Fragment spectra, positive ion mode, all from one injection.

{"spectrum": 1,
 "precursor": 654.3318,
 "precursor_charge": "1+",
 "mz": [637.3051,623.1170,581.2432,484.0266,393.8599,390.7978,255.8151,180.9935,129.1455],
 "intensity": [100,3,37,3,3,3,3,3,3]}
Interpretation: [M+NH4]+ of C33H50O8P2; best candidate, uncertain: CC(C)(C)c1ccc(OP2(=O)OCC3(CO2)COP(=O)(Oc2ccc(C(C)(C)C)cc2C(C)(C)C)OC3)c(C(C)(C)C)c1. A better scan would help confirm this. Estimated probability 0.58. RT 26.9 min.
Chance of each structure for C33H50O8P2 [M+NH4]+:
- CC(C)(C)c1ccc(OP2(=O)OCC3(CO2)COP(=O)(Oc2ccc(C(C)(C)C)cc2C(C)(C)C)OC3)c(C(C)(C)C)c1 0.58
- other 0.42
Assigned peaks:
- 581.2432: C29H43O8P2+ (C4H11N lost)
- 637.3051: C33H51O8P2+ (NH3 lost)

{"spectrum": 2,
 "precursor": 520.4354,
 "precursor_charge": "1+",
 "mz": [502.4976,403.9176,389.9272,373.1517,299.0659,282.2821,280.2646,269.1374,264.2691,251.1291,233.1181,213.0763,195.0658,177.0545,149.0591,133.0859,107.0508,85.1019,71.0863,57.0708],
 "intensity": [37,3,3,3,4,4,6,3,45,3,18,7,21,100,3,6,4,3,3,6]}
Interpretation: Ion formula C32H58NO4+; adduct and structure open. Class: Cinnamic acids and derivatives. A better scan would help confirm this. Estimated probability 0.97. RT 26.9 min.
Assigned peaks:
- 57.0708: C4H9+
- 177.0545: C10H9O3+
- 195.0658: C10H11O4+
- 233.1181: C14H17O3+
- 264.2691: C18H34N+
- 280.2646: C18H34NO+

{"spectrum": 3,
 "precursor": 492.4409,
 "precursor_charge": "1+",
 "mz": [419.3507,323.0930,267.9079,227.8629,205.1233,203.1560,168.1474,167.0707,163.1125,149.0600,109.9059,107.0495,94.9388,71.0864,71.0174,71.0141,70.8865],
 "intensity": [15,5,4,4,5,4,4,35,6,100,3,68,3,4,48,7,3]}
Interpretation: Tentatively octadecyl 3-(3-tert-butyl-4-hydroxyphenyl)propanoate, CCCCCCCCCCCCCCCCCCOC(=O)CCc1ccc(O)c(C(C)(C)C)c1 or a related isomer (C31H54O3, [M+NH4]+). Class: Fatty Acyls. Estimated probability 0.52. RT 26.9 min.
Chance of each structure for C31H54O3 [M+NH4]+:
- octadecyl 3-(3-tert-butyl-4-hydroxyphenyl)propanoate, CCCCCCCCCCCCCCCCCCOC(=O)CCc1ccc(O)c(C(C)(C)C)c1 0.39
- tetradecyl 3-(3,5-ditert-butyl-4-hydroxyphenyl)propanoate, CCCCCCCCCCCCCCOC(=O)CCc1cc(C(C)(C)C)c(O)c(C(C)(C)C)c1 0.04
- other 0.57
Assigned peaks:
- 71.0864: C5H11+
- 107.0495: C7H7O+
- 149.0600: C9H9O2+
- 163.1125: C11H15O+
- 167.0707: C9H11O3+
- 205.1233: C13H17O2+
- 419.3507: C27H47O3+ (C4H11N lost)

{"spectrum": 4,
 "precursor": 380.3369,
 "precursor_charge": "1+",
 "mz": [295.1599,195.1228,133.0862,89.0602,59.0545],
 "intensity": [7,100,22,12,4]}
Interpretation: Tentatively 3,6,9,12-Tetraoxatetracosan-1-ol, CCCCCCCCCCCCOCCOCCOCCOCCO or a related isomer (C20H42O5, [M+NH4]+). Class: Organooxygen compounds. Estimated probability 0.58. RT 27.0 min.
Chance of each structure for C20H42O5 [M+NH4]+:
- 3,6,9,12-Tetraoxatetracosan-1-ol, CCCCCCCCCCCCOCCOCCOCCOCCO 0.58
- CC(C)CC(C)CC(CC(C)C)OCCOCCOCCOCCO 0.06
- 2-[2-[2-(2-dodecan-5-yloxyethoxy)ethoxy]ethoxy]ethanol, CCCCCCCC(CCCC)OCCOCCOCCOCCO 0.05
- 2-[2-[2-[2-(3-methylundecoxy)ethoxy]ethoxy]ethoxy]ethanol, CCCCCCCCC(C)CCOCCOCCOCCOCCO 0.04
- 2-[2-[2-[2-(2-ethyldecoxy)ethoxy]ethoxy]ethoxy]ethanol, CCCCCCCCC(CC)COCCOCCOCCOCCO 0.03
- other 0.24
Assigned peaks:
- 195.1228: C8H19O5+

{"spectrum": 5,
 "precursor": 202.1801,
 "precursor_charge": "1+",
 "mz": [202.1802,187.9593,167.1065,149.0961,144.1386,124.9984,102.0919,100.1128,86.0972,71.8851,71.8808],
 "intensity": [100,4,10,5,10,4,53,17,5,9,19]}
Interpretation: Ion formula C11H24NO2+; adduct and structure open. Estimated probability 1.00. RT 27.0 min.
Chance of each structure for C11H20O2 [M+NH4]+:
- Cyclohexyl isovalerate, CC(C)CC(=O)OC1CCCCC1 0.27
- other 0.73
Assigned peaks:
- 86.0972: C5H12N+
- 100.1128: C6H14N+
- 102.0919: C5H12NO+
- 144.1386: C8H18NO+ (C3H6O lost)
- 202.1802: precursor

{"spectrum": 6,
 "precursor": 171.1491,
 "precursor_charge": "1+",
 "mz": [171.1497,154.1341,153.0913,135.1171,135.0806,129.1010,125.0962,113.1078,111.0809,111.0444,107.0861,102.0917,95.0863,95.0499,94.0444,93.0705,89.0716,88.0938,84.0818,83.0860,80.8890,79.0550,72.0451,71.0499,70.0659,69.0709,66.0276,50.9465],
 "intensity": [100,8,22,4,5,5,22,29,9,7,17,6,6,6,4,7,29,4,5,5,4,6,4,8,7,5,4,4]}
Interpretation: Likely formula C9H18N2O ([M+H]+, ion C9H19N2O+). Estimated probability 0.86. RT 27.0 min.
Assigned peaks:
- 70.0659: C4H8N+
- 71.0499: C4H7O+
- 72.0451: C3H6NO+ (C6H13N lost)
- 79.0550: C6H7+ (C3H12N2O lost)
- 83.0860: C6H11+ (C3H8N2O lost)
- 89.0716: C3H9N2O+ (C6H10 lost)
- 93.0705: C7H9+ (C2H10N2O lost)
- 95.0863: C7H11+ (C2H8N2O lost)
- 102.0917: C5H12NO+ (C4H7N lost)
- 107.0861: C8H11+ (CH8N2O lost)
- 111.0809: C7H11O+ (C2H8N2 lost)
- 113.1078: C6H13N2+ (C3H6O lost)
- 125.0962: C8H13O+ (CH6N2 lost)
- 171.1497: precursor

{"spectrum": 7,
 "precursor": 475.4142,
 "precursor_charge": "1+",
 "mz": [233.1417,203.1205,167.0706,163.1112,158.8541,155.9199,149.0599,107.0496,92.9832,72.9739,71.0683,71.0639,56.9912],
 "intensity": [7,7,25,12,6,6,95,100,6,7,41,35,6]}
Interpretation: By mass alone: 167.0706 C9H11O3+, 107.0496 C7H7O+. RT 27.0 min.

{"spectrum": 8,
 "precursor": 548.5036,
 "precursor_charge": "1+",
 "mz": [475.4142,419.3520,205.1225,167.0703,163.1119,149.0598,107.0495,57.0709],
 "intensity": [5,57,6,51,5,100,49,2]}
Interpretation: Likely Irganox 1076, CCCCCCCCCCCCCCCCCCOC(=O)CCc1cc(C(C)(C)C)c(O)c(C(C)(C)C)c1 or a close isomer (C35H62O3, [M+NH4]+). Class: Fatty Acyls. Estimated probability 0.73. RT 27.1 min.
Chance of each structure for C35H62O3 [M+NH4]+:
- Irganox 1076, CCCCCCCCCCCCCCCCCCOC(=O)CCc1cc(C(C)(C)C)c(O)c(C(C)(C)C)c1 0.73
- octadecyl 3-(2,3-ditert-butyl-4-hydroxyphenyl)propanoate, CCCCCCCCCCCCCCCCCCOC(=O)CCc1ccc(O)c(C(C)(C)C)c1C(C)(C)C 0.05
- other 0.22
Assigned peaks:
- 107.0495: C7H7O+
- 149.0598: C9H9O2+
- 163.1119: C11H15O+
- 167.0703: C9H11O3+
- 205.1225: C13H17O2+
- 419.3520: C27H47O3+
- 475.4142: C31H55O3+ (C4H11N lost)

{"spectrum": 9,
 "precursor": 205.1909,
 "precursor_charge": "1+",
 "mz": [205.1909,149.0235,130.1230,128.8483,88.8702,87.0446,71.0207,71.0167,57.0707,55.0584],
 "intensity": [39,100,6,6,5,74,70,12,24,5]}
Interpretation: Ion formula C10H25N2O2+; adduct and structure open. This ion alone may not settle the call. Some main peaks are unassigned, so the spectrum may be mixed. RT 27.1 min.

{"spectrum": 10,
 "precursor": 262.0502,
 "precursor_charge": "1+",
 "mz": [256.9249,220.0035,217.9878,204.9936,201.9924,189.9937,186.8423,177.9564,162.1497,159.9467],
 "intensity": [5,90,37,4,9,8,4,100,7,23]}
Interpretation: Reads as inorganic or metal-containing ion. Estimated probability 0.80. RT 27.2 min.

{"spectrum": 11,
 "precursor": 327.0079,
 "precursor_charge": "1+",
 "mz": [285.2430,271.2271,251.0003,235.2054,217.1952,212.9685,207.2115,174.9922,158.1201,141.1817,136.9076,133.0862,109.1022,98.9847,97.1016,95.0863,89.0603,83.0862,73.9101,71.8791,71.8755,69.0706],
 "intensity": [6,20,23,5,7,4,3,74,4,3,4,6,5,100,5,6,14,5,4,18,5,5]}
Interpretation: Likely formula C9H18Cl3O4P ([M+H]+, ion C9H19Cl3O4P+). RT 27.2 min.

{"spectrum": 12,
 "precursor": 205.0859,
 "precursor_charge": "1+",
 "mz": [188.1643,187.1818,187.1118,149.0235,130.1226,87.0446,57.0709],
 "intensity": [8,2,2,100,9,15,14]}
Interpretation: [M+H-H2O]+ of C12H14O4, probably Monobutyl phthalate, CCCCOC(=O)c1ccccc1C(=O)O. A better scan would help confirm this. Estimated probability 0.74. RT 27.2 min.
Chance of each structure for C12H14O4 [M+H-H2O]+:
- Monobutyl phthalate, CCCCOC(=O)c1ccccc1C(=O)O 0.74
- other 0.26
Assigned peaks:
- 57.0709: C4H9+ from *CCCC
- 87.0446: C4H7O2+
- 149.0235: C8H5O3+ from *C(=O)c1ccccc1C(=O)O

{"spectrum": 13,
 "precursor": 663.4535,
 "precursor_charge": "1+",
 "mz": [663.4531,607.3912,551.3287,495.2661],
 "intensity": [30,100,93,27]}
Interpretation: [M+H]+ of C42H63O4P, probably Tris(2,4-di-tert-butylphenyl)phosphate, CC(C)(C)c1ccc(OP(=O)(Oc2ccc(C(C)(C)C)cc2C(C)(C)C)Oc2ccc(C(C)(C)C)cc2C(C)(C)C)c(C(C)(C)C)c1. Class: Organic phosphoric acids and derivatives. Estimated probability 0.78. RT 27.2 min.
Chance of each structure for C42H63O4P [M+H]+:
- Tris(2,4-di-tert-butylphenyl)phosphate, CC(C)(C)c1ccc(OP(=O)(Oc2ccc(C(C)(C)C)cc2C(C)(C)C)Oc2ccc(C(C)(C)C)cc2C(C)(C)C)c(C(C)(C)C)c1 0.78
- other 0.22
Assigned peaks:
- 495.2661: C30H40O4P+
- 551.3287: C34H48O4P+
- 607.3912: C38H56O4P+ (C4H8 lost)
- 663.4531: precursor

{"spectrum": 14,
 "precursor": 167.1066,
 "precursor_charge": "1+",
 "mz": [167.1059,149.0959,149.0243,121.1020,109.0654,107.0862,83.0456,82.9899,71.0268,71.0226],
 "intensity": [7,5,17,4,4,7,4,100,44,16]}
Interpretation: Ion formula probably C10H15O2+. The call may need more than this one scan. Some main peaks are unassigned, so the spectrum may be mixed. RT 27.2 min.

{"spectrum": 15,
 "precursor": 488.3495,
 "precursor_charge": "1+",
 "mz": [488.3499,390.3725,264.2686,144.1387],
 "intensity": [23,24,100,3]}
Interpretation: Probably CerP 26:1;O2, C26H52NO6P, as [M+H-H2O]+. Estimated probability 0.87. RT 27.2 min.
Assigned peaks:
- 264.2686: C18H34N+
- 390.3725: C26H48NO+ (H3PO4 lost)
- 488.3499: precursor

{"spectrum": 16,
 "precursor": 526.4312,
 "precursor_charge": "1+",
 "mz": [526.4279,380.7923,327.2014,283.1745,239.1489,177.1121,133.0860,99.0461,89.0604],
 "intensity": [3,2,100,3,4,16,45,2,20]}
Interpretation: Likely formula C27H56O8 ([M+NH4]+, ion C27H60NO8+). Class: Organooxygen compounds. Estimated probability 0.90. RT 27.2 min.
Assigned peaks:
- 327.2014: C14H31O8+
- 526.4279: precursor

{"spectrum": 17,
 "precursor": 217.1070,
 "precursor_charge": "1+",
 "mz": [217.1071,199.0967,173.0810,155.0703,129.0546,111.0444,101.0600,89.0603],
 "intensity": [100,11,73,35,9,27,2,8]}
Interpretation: Ion formula C10H17O5+; adduct and structure open. A better scan would help confirm this. Estimated probability 0.93. RT 27.2 min.
Assigned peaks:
- 89.0603: C4H9O2+
- 111.0444: C6H7O2+
- 129.0546: C6H9O3+ (C4H8O2 lost)
- 155.0703: C8H11O3+ (C2H6O2 lost)
- 173.0810: C8H13O4+ (C2H4O lost)
- 199.0967: C10H15O4+ (H2O lost)
- 217.1071: precursor

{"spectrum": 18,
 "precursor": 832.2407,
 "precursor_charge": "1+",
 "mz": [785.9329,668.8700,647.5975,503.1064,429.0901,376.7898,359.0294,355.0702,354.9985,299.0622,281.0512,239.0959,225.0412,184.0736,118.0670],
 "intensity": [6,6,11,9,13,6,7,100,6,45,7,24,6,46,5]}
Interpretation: Reads as siloxane background ion. Estimated probability 0.95. RT 27.3 min.

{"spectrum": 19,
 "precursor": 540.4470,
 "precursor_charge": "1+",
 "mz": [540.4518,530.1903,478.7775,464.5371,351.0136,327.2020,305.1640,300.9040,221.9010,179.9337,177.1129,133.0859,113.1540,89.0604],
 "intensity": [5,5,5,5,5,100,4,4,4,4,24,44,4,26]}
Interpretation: Tentatively CCCCCCCCCCCCCCOCCOCCOCCOCCOCCOCCOCCO or a related isomer (C28H58O8, [M+NH4]+). Class: Organooxygen compounds. Estimated probability 0.58. RT 27.3 min.
Chance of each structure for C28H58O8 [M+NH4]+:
- CCCCCCCCCCCCCCOCCOCCOCCOCCOCCOCCOCCO 0.58
- other 0.42
Assigned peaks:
- 327.2020: C14H31O8+
- 540.4518: precursor

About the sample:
Species: Mus musculus
MS platform: Q Exactive
Preparation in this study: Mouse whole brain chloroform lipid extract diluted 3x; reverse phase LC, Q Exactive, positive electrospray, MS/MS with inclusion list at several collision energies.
Genotype: wild type
Extract: chloroform lipid extract, 3x diluted
Material: whole brain
Project: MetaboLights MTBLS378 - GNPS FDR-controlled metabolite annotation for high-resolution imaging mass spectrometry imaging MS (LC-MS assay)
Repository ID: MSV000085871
